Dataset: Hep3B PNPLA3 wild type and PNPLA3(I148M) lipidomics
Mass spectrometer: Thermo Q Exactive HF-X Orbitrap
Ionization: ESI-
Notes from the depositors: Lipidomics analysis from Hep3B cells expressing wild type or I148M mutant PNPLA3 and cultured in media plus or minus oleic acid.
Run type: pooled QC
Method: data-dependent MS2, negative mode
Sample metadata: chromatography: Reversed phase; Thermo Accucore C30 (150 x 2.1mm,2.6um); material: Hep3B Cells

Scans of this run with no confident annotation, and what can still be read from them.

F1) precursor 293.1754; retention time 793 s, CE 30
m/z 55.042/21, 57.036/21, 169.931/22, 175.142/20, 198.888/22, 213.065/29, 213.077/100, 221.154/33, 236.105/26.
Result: Best ion formula, uncertain: C17H25O4-. Some main peaks are unassigned, so the spectrum may be mixed.

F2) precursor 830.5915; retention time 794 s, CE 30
m/z 168.042/5 (C4H11NO4P-), 255.233/5 (C16H31O2-), 279.233/65 (C18H31O2-), 281.248/100 (C18H33O2-), 283.264/23 (C18H35O2-), 307.264/4 (C20H35O2-).
Result: Tentatively the lipid PC 36:2 (C44H84NO8P, [M+HCOO]-).

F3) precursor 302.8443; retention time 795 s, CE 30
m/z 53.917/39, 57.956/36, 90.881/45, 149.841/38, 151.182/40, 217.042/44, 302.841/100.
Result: Likely inorganic or metal-containing ion.

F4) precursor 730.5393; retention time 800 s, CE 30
m/z 62.085/9, 115.071/9, 135.946/9, 180.129/8, 216.112/9, 236.075/9, 237.890/9, 269.249/59 (C17H33O2-), 281.249/100 (C18H33O2-), 302.819/25, 302.840/20, 606.885/10, 646.130/10, 701.946/11.
Result: Likely formula C40H78NO8P ([M-H]-, ion C40H77NO8P-). Likely class: Glycerophospholipids.

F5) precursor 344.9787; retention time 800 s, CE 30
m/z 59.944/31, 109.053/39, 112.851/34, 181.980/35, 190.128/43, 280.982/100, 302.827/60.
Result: Likely inorganic or metal-containing ion.

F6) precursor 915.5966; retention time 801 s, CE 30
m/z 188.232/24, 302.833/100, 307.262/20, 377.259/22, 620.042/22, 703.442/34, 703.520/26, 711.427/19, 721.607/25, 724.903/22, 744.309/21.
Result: Best ion formula, uncertain: C49H88O13P-. Some main peaks are unassigned, so the spectrum may be mixed.

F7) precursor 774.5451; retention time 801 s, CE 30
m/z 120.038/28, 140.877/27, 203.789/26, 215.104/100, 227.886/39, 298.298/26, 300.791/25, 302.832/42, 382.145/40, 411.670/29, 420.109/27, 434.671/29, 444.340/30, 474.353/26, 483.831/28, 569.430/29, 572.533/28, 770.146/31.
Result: Best ion formula, uncertain: C45H77NO7P-. A better scan would help confirm this. Some main peaks are unassigned, so the spectrum may be mixed.

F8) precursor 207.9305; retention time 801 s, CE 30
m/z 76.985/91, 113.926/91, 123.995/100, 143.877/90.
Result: Likely inorganic or metal-containing ion.

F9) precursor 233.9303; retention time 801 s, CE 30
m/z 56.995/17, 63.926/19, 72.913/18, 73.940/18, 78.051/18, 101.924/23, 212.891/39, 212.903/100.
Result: Likely inorganic or metal-containing ion.

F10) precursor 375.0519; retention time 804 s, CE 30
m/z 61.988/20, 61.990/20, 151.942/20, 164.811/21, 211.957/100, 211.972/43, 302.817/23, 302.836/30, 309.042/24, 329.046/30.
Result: Likely inorganic or metal-containing ion.

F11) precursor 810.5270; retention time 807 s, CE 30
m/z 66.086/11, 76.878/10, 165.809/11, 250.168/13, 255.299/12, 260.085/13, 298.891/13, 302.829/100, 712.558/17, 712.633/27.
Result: Best ion formula, uncertain: C44H77NO10P-. A better scan would help confirm this. Some main peaks are unassigned, so the spectrum may be mixed.

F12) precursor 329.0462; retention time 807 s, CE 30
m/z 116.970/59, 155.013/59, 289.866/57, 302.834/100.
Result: Likely inorganic or metal-containing ion.

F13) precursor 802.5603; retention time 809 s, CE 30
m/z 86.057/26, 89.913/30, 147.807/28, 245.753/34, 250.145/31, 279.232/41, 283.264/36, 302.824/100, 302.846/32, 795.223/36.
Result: Best ion formula, uncertain: C43H81NO10P-. Some main peaks are unassigned, so the spectrum may be mixed.

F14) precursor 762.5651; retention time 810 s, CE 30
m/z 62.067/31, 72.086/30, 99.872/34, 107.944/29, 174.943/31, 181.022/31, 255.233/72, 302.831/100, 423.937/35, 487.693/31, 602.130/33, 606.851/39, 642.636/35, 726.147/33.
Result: Best ion formula, uncertain: C41H81NO9P-. Some main peaks are unassigned, so the spectrum may be mixed.

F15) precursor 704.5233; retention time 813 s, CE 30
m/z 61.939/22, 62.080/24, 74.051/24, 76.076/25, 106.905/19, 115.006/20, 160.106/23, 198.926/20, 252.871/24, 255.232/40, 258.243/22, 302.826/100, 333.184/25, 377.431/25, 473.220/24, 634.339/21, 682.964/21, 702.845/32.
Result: Best ion formula, uncertain: C38H75NO8P-. Some main peaks are unassigned, so the spectrum may be mixed.
